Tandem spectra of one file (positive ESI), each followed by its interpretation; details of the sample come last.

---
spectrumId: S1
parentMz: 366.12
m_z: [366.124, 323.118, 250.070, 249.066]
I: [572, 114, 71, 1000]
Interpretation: Unassigned. Eluted at 2092 s.

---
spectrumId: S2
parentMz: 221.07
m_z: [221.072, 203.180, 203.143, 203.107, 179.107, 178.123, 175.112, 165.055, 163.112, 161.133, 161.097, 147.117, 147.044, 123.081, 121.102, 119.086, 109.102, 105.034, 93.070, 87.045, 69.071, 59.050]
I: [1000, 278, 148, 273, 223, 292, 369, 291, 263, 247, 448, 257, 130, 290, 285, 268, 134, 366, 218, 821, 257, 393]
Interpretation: No confident match or formula. Eluted at 2098 s.

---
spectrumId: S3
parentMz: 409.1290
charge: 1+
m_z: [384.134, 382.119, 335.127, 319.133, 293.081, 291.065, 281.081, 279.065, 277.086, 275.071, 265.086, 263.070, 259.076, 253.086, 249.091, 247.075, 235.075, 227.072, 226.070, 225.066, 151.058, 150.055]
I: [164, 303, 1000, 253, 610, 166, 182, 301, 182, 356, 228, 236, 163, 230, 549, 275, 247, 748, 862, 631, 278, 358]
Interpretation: Unassigned. Eluted at 2101 s.

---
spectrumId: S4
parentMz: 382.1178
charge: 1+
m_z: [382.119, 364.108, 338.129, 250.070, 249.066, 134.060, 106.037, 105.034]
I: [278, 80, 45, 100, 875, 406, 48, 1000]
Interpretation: Unassigned. Eluted at 2102 s.

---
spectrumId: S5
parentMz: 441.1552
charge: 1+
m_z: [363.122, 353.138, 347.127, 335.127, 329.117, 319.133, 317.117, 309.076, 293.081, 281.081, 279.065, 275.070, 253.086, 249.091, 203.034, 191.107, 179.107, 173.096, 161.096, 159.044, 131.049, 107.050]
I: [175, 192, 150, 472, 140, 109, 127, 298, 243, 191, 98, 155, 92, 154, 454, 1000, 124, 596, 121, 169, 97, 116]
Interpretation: Likely calcium adduct ion: CaC16H30N2O8Na+. Eluted at 2103 s.

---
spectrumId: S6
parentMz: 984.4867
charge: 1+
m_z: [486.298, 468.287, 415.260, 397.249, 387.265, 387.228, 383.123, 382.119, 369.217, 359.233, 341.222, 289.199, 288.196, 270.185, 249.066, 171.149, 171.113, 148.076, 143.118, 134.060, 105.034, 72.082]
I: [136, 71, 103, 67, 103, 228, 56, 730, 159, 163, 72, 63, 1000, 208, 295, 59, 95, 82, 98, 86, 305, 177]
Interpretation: Low-mass fragments fit 171.149 C9H19N2O+, 171.113 C8H15N2O2+, 143.118 C7H15N2O+. Eluted at 2104 s.

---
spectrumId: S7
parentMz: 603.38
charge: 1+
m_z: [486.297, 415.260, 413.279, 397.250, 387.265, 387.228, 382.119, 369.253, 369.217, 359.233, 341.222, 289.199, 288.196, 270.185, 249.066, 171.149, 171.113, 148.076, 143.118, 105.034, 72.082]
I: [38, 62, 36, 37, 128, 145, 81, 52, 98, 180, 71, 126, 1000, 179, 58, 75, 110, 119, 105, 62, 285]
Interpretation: Low-mass fragments fit 171.149 C9H19N2O+, 171.113 C8H15N2O2+, 148.076 C9H10NO+, 143.118 C7H15N2O+. Eluted at 2104 s.

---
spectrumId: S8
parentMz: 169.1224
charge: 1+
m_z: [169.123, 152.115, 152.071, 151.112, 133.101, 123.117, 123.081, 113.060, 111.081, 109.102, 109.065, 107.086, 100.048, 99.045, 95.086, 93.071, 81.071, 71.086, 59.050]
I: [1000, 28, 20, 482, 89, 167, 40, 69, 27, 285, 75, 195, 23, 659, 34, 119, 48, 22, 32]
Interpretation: Low-mass fragments fit 151.112 C10H15O+, 123.117 C9H15+, 123.081 C8H11O+, 113.060 C6H9O2+, 109.102 C8H13+, 109.065 C7H9O+, 107.086 C8H11+, 99.045 C5H7O2+, 95.086 C7H11+. Eluted at 2107 s.

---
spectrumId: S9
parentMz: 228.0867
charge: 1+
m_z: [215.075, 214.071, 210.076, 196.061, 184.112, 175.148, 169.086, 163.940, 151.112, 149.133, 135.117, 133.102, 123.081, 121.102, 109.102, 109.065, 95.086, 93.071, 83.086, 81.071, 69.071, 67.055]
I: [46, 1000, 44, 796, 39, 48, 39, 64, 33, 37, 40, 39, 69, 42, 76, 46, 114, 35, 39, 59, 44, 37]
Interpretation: Low-mass fragments fit 123.081 C8H11O+, 95.086 C7H11+. Eluted at 2108 s.

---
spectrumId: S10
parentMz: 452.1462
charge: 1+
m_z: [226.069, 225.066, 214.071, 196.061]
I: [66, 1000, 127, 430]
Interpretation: Not annotated. Eluted at 2108 s.

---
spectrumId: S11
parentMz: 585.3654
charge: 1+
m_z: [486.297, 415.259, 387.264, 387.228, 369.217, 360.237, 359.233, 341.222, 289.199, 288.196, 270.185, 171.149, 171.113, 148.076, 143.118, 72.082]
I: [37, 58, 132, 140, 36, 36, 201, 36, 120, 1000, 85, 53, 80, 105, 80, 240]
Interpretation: Low-mass fragments fit 171.149 C9H19N2O+, 171.113 C8H15N2O2+, 143.118 C7H15N2O+. Eluted at 2110 s.

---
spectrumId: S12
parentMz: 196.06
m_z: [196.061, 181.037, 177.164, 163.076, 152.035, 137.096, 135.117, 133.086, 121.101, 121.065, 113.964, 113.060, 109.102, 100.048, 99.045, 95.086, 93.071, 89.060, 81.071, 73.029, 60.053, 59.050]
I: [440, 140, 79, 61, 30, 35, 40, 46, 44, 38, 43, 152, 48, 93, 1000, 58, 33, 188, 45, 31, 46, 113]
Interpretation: Low-mass fragments fit 113.060 C6H9O2+, 99.045 C5H7O2+. Eluted at 2110 s.

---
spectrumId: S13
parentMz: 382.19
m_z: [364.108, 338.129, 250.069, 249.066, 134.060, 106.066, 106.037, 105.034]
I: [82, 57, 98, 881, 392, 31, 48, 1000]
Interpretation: Not annotated. Eluted at 2110 s.

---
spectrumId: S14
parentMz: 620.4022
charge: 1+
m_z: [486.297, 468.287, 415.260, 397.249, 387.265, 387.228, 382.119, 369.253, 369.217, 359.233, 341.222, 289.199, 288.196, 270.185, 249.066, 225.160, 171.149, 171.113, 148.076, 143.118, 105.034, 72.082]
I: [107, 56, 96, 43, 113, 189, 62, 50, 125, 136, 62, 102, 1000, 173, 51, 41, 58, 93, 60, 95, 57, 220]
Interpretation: Low-mass fragments fit 171.149 C9H19N2O+, 171.113 C8H15N2O2+, 148.076 C9H10NO+, 143.118 C7H15N2O+. Eluted at 2112 s.

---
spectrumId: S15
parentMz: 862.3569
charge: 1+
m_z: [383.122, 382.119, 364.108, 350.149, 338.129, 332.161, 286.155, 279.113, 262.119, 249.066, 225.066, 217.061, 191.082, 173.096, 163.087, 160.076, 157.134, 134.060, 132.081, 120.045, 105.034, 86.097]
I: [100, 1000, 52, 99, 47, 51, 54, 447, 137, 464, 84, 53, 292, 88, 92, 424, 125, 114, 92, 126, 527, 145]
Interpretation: Low-mass fragments fit 157.134 C8H17N2O+, 132.081 C9H10N+, 86.097 C5H12N+. Eluted at 2115 s.

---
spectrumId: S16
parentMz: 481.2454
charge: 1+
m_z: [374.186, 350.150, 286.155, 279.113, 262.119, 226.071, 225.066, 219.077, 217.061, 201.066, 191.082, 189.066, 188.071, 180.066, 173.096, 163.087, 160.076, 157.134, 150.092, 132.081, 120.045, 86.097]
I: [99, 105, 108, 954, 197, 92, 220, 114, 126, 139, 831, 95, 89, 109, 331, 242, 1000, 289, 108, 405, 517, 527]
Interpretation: Low-mass fragments fit 157.134 C8H17N2O+, 150.092 C9H12NO+, 132.081 C9H10N+. Eluted at 2116 s.

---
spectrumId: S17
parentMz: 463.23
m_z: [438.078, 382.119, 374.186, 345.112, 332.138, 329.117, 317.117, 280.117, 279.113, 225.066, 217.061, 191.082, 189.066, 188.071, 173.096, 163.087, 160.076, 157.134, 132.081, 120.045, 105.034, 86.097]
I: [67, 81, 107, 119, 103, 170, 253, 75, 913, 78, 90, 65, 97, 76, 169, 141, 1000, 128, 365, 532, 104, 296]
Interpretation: Low-mass fragments fit 157.134 C8H17N2O+, 132.081 C9H10N+. Eluted at 2117 s.

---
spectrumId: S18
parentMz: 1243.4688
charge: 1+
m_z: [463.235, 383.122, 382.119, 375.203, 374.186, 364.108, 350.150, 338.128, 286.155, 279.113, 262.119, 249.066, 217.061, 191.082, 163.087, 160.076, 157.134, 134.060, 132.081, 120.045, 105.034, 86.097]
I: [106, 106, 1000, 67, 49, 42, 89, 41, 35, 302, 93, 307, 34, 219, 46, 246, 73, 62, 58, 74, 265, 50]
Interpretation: Low-mass fragments fit 157.134 C8H17N2O+, 132.081 C9H10N+. Eluted at 2118 s.

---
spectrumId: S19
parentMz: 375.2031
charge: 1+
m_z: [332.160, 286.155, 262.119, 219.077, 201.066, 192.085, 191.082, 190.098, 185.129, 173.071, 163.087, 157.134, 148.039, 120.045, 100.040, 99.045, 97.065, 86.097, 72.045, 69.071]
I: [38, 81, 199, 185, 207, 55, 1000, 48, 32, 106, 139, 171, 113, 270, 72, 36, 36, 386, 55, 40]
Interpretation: Low-mass fragments fit 163.087 C9H11N2O+, 157.134 C8H17N2O+, 100.040 C4H6NO2+. Eluted at 2118 s.

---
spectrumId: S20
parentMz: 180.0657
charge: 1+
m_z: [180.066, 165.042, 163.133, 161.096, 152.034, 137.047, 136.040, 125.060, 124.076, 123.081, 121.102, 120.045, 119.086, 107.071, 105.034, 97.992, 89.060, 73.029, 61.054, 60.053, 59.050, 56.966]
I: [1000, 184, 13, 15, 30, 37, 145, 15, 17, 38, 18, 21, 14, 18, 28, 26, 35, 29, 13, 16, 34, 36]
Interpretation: Low-mass fragments fit 125.060 C7H9O2+, 124.076 C7H10NO+. Eluted at 2119 s.

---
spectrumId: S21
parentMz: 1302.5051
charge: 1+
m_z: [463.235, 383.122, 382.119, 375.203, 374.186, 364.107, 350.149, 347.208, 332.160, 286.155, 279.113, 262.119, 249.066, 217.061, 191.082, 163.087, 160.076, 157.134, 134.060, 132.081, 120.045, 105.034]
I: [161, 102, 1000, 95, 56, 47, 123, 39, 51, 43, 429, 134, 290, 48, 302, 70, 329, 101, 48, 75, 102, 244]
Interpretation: Low-mass fragments fit 157.134 C8H17N2O+, 132.081 C9H10N+. Eluted at 2121 s.

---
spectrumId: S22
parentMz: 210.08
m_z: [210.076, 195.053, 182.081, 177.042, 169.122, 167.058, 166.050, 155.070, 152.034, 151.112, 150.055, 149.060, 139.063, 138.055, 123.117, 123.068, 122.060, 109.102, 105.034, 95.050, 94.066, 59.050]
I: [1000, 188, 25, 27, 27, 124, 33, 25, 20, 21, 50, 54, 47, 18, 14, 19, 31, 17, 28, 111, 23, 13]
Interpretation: Low-mass fragments fit 94.066 C6H8N+. Eluted at 2122 s.

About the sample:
Species: Aspergillus terreus
MS platform: Q Exactive
Data set: FAC-MS A terreus
Tags: FAC-MS
